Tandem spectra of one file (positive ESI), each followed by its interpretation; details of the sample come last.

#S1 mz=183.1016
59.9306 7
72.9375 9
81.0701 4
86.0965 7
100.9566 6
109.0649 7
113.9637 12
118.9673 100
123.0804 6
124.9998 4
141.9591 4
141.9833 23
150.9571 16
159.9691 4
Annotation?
Best ion formula, uncertain: C10H15O3+. Another ion of the same compound would help confirm this. Much of the strong signal is not assigned to this ion. Retention time: 218 s.

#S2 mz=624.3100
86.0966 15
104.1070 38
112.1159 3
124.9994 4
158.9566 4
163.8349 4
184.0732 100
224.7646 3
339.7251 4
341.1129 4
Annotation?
Fragments with one fitting formula: 104.1070 C5H14NO+, 86.0966 C5H12N+. Possible markers: 104.1070 (choline). No confident formula. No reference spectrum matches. Retention time: 220 s.

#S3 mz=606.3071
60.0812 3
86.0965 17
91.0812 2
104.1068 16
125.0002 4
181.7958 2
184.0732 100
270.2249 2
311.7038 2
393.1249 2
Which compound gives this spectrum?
Fragments with one fitting formula: 104.1068 C5H14NO+, 86.0965 C5H12N+. Possible markers: 104.1068 (choline). Ranked ion formulas (unconfirmed): C30H49NNaO8S+, score 0.49. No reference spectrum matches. Retention time: 218 s.

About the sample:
Organism or sample type: Mus musculus
Acquired on: Q Exactive
Run details: sex: female; method: C18 reverse phase, positive ESI, Q Exactive; extract: methanol-water (1:1)
Study: ABX 3D Mouse Plates 17-21
MassIVE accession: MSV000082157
